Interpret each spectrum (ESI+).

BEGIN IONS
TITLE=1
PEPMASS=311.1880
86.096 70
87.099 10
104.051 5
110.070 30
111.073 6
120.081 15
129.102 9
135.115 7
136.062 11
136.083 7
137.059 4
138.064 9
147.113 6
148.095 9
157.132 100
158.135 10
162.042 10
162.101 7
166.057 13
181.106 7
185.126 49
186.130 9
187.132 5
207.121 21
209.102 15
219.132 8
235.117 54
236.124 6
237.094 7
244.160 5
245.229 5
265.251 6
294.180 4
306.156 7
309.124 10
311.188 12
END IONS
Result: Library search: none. No formula scored well. Fragments with one fitting formula: 148.095 C6H14NO3+, 86.096 C5H12N+. RT 147 s.

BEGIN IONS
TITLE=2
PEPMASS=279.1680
82.065 6 C5H8N+
84.080 5 C5H10N+
86.095 17 C5H12N+
110.072 3
112.085 6
116.068 6 C5H10NO2+
120.080 100 C8H10N+
121.081 5
129.101 18 C6H13N2O+
132.101 7 C6H14NO2+
133.031 4
143.971 5
144.103 4
155.075 9
175.122 5 C11H15N2+
177.099 9
180.123 3
186.114 4
192.101 3
201.124 5 C14H17O+ loss of CH6N2O2
201.165 3
209.113 4
227.172 4
229.139 4
229.774 3
231.274 3
233.152 5
234.169 4
235.103 4
248.098 3
248.154 4
264.821 4
270.176 5
279.169 59 precursor
END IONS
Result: Ion C15H23N2O3+, likely [M+H]+ of C15H22N2O3; structure open. Confidence 0.85. RT 148 s.

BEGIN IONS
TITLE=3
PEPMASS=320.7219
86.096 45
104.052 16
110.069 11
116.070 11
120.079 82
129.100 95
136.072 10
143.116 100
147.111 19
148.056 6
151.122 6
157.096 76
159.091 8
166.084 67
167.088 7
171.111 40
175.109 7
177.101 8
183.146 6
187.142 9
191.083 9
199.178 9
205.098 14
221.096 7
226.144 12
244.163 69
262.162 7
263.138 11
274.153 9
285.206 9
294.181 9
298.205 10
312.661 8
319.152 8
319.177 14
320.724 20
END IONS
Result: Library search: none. No formula scored well. Fragments with one fitting formula: 116.070 C5H10NO2+, 86.096 C5H12N+. RT 148 s.

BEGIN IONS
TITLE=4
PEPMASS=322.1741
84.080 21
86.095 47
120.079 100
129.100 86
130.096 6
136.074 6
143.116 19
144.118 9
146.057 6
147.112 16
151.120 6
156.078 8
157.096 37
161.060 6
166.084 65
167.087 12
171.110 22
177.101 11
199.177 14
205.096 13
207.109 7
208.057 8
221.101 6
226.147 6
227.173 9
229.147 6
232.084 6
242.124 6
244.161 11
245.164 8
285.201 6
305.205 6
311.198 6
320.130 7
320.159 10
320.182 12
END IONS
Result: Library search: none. Ranked ion formulas (unconfirmed): C16H24N3O4+ (93% of fragment height). Fragments with one fitting formula: 86.095 C5H12N+, 84.080 C5H10N+. RT 149 s.

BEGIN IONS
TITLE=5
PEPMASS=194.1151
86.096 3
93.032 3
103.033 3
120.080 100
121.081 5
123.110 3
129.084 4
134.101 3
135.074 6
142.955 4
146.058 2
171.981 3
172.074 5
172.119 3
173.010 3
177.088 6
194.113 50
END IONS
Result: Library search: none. Ranked ion formulas (unconfirmed): C11H16NO2+ (43% of fragment height). Fragments with one fitting formula: 120.080 C8H10N+. RT 149 s.

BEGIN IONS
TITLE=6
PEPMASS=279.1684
84.081 5 C5H10N+
86.095 100 C5H12N+
87.100 5
116.081 2
120.080 18 C8H10N+
121.078 3
130.065 3
141.122 2
147.111 4 C6H15N2O2+
159.090 3
166.084 13 C9H12NO2+
175.113 2
226.153 3
251.169 2
257.112 2
262.144 3
266.055 2
266.777 2
273.810 2
277.165 3
279.170 60
END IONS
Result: [M+H]+ of C15H22N2O3; a weak lead is H-Leu-Phe-OH, CC(C)CC(N)C(=O)NC(Cc1ccccc1)C(=O)O or something close to it. Confidence 0.50. RT 150 s.
Structure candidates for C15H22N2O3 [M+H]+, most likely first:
  H-Leu-Phe-OH, CC(C)CC(N)C(=O)NC(Cc1ccccc1)C(=O)O, p=50%
  H-Ile-Phe, CCC(C)C(N)C(=O)NC(Cc1ccccc1)C(=O)O, p=6%
  other, p=44%

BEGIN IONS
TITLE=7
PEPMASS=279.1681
86.034 3
86.096 100 C5H12N+
87.100 4
99.080 3
114.103 2
116.068 2
120.079 16 C8H10N+
129.099 5
132.100 2
138.100 3
147.079 3
166.084 13 C9H12NO2+
167.084 3
224.153 2
230.131 3
242.077 2
247.077 4
251.152 4
257.828 2
261.132 4
262.143 6 C15H20NO3+ loss of NH3
263.162 2
264.099 2
272.168 3
273.889 2
276.137 2
279.166 54 precursor
END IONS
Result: [M+H]+ of C15H22N2O3; a weak lead is H-Ile-Phe, CCC(C)C(N)C(=O)NC(Cc1ccccc1)C(=O)O or something close to it. Confidence 0.70. RT 151 s.
Structure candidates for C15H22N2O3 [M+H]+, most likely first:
  H-Ile-Phe, CCC(C)C(N)C(=O)NC(Cc1ccccc1)C(=O)O, p=33%
  H-Leu-Phe-OH, CC(C)CC(N)C(=O)NC(Cc1ccccc1)C(=O)O, p=22%
  other, p=45%

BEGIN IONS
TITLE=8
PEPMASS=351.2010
86.096 45 C5H12N+
110.070 18 C5H8N3+
116.069 18 C5H10NO2+
118.087 6
120.080 41 C8H10N+
121.087 6
123.055 39 C6H7N2O+
129.101 14 C6H13N2O+
130.086 8 C6H12NO2+
136.076 9 C8H10NO+
147.109 10
173.125 6
183.142 9
187.142 6 C9H19N2O2+
193.126 5 C6H17N4O3+
197.128 9 C10H17N2O2+
201.120 8 C9H17N2O3+
207.112 12 C11H15N2O2+
208.145 5
211.133 12
215.106 5 C14H15O2+
228.130 9 C10H18N3O3+
229.153 48 C11H21N2O3+
230.154 5
233.164 6 C14H21N2O+
236.139 23
239.114 5 C15H15N2O+
240.113 6
244.163 6 C11H22N3O3+
260.146 8
332.152 5
334.183 6
340.187 6
349.150 5
349.180 7
351.202 100 precursor
END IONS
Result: Ion C17H27N4O4+, likely [M+H]+ of C17H26N4O4; structure open. This scan alone may not settle the call. Confidence 0.84. RT 151 s.

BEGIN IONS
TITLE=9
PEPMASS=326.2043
86.095 52 C5H12N+
104.053 12
110.069 9 C5H8N3+
111.114 10
116.068 15
120.079 50 C8H10N+
129.102 30 C6H13N2O+
130.086 15 C6H12NO2+
147.112 10 C6H15N2O2+
153.136 8 C9H17N2+
154.124 8
157.093 9
175.118 18
181.082 9
182.110 10
195.113 11 C15H15+
208.057 45
213.123 11 C10H17N2O3+
227.172 12 C12H23N2O2+ loss of C4H5NO2
229.118 9
229.152 100 C11H21N2O3+ loss of C5H7NO
230.152 16 C15H20NO+ loss of CH8N2O3
246.147 8 C15H20NO2+ loss of CH8N2O2
255.142 9
260.197 9
263.227 8
280.136 9
280.201 9 C15H26N3O2+ loss of CH2O2
285.210 12
311.193 11
319.733 8
320.161 8
324.147 12
324.174 26
324.687 20
326.205 85 precursor
END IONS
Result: Ion C16H28N3O4+, likely [M+H]+ of C16H27N3O4; structure open. This scan alone may not settle the call. Confidence 0.77. RT 151 s.

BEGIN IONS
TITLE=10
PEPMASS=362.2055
86.096 19 C5H12N+
100.074 7 C5H10NO+
104.051 2
110.069 2
116.069 31 C5H10NO2+
117.072 3
120.079 69 C8H10N+
121.082 5
129.100 3
130.064 2
131.048 2
132.102 2
136.072 2
143.116 3
147.110 3
171.109 2
199.179 2
201.137 11 C13H17N2+
202.122 7 C13H16NO+
215.138 4 C10H19N2O3+
217.135 4
219.148 3 C13H19N2O+
229.101 2
229.152 6 C11H21N2O3+
230.114 8 C14H16NO2+
231.117 3
243.134 4
245.127 4 C14H17N2O2+
247.141 73 C14H19N2O2+
248.143 12
263.137 41 C14H19N2O3+ loss of C5H9NO
264.141 6
265.152 3 C14H21N2O3+ loss of C5H7NO
345.180 9 C19H25N2O4+ loss of NH3
360.193 16
362.205 100 precursor
END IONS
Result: [M+H]+ of C19H27N3O4; a weak lead is Val-Phe-Pro, CC(C)C(N)C(=O)NC(Cc1ccccc1)C(=O)N1CCCC1C(=O)O or something close to it. Confidence 0.52. RT 152 s.

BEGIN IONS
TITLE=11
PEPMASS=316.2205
84.080 6 C5H10N+
86.096 100 C5H12N+
87.099 6
110.068 9
116.067 5
118.083 12
120.078 37
129.099 14
137.078 6 C5H13O4+
143.117 9 C7H15N2O+
144.080 5 C10H10N+
156.075 7 C6H10N3O2+
156.100 5 C8H14NO2+
157.132 31 C8H17N2O+
158.093 6
166.060 5 C7H8N3O2+
175.118 11
183.146 10 C10H19N2O+
185.126 45 C9H17N2O2+
186.131 6
188.067 28
191.080 6
199.179 6 C11H23N2O+
200.139 9
203.135 9 C9H19N2O3+
205.090 25
228.123 5
240.134 7
249.113 7
255.141 9
271.121 5
272.168 10
300.675 6
307.678 7
314.206 14
314.695 10
END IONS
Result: Ion C15H30N3O4+, likely [M+H]+ of C15H29N3O4; structure open. This scan alone may not settle the call. Confidence 0.89. RT 157 s.

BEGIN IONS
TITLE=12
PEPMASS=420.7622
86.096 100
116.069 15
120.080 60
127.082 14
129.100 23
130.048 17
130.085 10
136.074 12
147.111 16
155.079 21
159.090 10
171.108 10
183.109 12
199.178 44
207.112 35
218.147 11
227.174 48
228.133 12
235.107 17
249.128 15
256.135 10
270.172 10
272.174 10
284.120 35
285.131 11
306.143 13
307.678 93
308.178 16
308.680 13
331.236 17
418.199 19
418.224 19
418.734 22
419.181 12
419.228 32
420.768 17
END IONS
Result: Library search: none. No formula scored well. Fragments with one fitting formula: 116.069 C5H10NO2+, 86.096 C5H12N+. RT 157 s.

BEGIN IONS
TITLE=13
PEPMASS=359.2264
84.044 7 C4H6NO+
84.080 8 C5H10N+
86.096 44 C5H12N+
100.076 8 C5H10NO+
102.054 10 C4H8NO2+
104.051 5
116.069 44 C5H10NO2+
118.085 5 C5H12NO2+
120.079 100 C8H10N+
121.082 7
129.100 9 C6H13N2O+
132.098 12
147.110 5 C6H15N2O2+
166.086 5 C9H12NO2+
169.127 5
183.108 5 C4H15N4O4+
200.136 8 C9H18N3O2+
201.131 14 C8H17N4O2+
202.120 11 C13H16NO+
204.131 5 C8H18N3O3+
213.157 7 C11H21N2O2+
215.139 10 C10H19N2O3+
217.132 13 C13H17N2O+
228.132 14 C10H18N3O3+
229.115 28 C10H17N2O4+
230.114 18 C14H16NO2+
245.101 6
245.128 16 C14H17N2O2+
247.141 86 C14H19N2O2+
249.128 7
263.136 61 C14H19N2O3+ loss of C2H12N2O2
271.148 5
345.182 10
357.228 5
357.717 9
359.227 13 precursor
END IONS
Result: Tentative composition C16H31N4O5+. Confidence 0.59. RT 158 s.

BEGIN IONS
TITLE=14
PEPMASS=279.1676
81.070 6 C6H9+
83.085 4
86.096 75 C5H12N+
87.099 8
105.041 3
110.062 3
112.108 8
115.082 3
116.065 3
120.079 100 C8H10N+
121.083 6
123.037 3
124.089 3
132.077 3
132.099 12
133.119 3
155.117 3
157.060 3
166.085 21 C9H12NO2+
176.052 3
178.088 5
179.102 3
189.108 3
204.145 3
206.092 3
220.100 3
226.064 3
228.048 3
228.133 5
230.135 5
238.116 3
249.170 3
258.077 4
261.156 4
266.116 3
279.167 44 precursor
END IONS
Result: Likely H-Leu-Phe-OH, CC(C)CC(N)C(=O)NC(Cc1ccccc1)C(=O)O or a close isomer (C15H22N2O3, [M+H]+). Likely class: Carboxylic acids and derivatives. Confidence 0.70. RT 159 s.
Structure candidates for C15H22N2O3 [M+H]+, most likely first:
  H-Leu-Phe-OH, CC(C)CC(N)C(=O)NC(Cc1ccccc1)C(=O)O, p=50%
  H-Ile-Phe, CCC(C)C(N)C(=O)NC(Cc1ccccc1)C(=O)O, p=6%
  other, p=44%

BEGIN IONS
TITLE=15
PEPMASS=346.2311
84.081 7 C5H10N+
86.095 100 C5H12N+
87.099 11
110.070 8 C5H8N3+
120.062 6
120.081 17 C8H10N+
121.039 7 C6H5N2O+
129.099 10
130.064 18 C9H8N+
132.101 12 C6H14NO2+
142.121 9 C8H16NO+
147.109 9
152.105 9 C9H14NO+
171.111 7 C8H15N2O2+
185.105 7 C12H13N2+
187.142 60 C9H19N2O2+
188.141 8 C13H18N+
199.178 17 C11H23N2O+
201.106 16
213.125 8 C15H17O+
215.137 95 C10H19N2O3+
216.138 8
227.172 40 C12H23N2O2+
228.176 9
229.102 8
229.152 8 C11H21N2O3+
233.149 34
234.147 8 C14H20NO2+
243.150 8
245.187 8
328.219 10 C16H30N3O4+ loss of H2O
344.187 8
344.219 10
344.250 17
344.687 8
346.230 51 precursor
END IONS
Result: [M+H]+ of C16H31N3O5; a weak lead is Ile-Thr-Leu, CCC(C)C(N)C(=O)NC(C(=O)NC(CC(C)C)C(=O)O)C(C)O or something close to it. Likely class: Polypeptides. Confidence 0.50. RT 160 s.

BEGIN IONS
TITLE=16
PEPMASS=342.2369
84.045 2
84.081 4
86.095 28 C5H12N+
87.098 3
110.070 4
116.072 2
120.078 3
126.054 4
130.084 3
147.114 3
183.146 11 C10H19N2O+
185.127 3
185.163 13 C10H21N2O+
199.180 2
211.143 18 C11H19N2O2+
212.141 3
213.117 4
213.157 29 C11H21N2O2+
214.159 2
227.170 3
229.152 100 C11H21N2O3+
230.155 15
231.162 3
245.183 5 C12H25N2O3+ loss of C5H7NO
340.200 3
342.237 95 precursor
END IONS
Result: [M+H]+ of C17H31N3O4; a weak lead is diprotin A, CCC(C)C(N)C(=O)N1CCCC1C(=O)NC(C(=O)O)C(C)CC or something close to it. Likely class: Carboxylic acids and derivatives. Confidence 0.61. RT 163 s.
Structure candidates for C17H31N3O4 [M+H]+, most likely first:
  diprotin A, CCC(C)C(N)C(=O)N1CCCC1C(=O)NC(C(=O)O)C(C)CC, p=16%
  other, p=84%

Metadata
Organism: Mus musculus
Instrument: maXis
Treatment: high-fat diet
Genotype: wild type
Material: feces
Extract: ethanol-water (9:1)
Strain: C57Bl/6
Health: obese only
Time: 6 months
Method: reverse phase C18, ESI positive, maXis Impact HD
Antibiotics: none
Data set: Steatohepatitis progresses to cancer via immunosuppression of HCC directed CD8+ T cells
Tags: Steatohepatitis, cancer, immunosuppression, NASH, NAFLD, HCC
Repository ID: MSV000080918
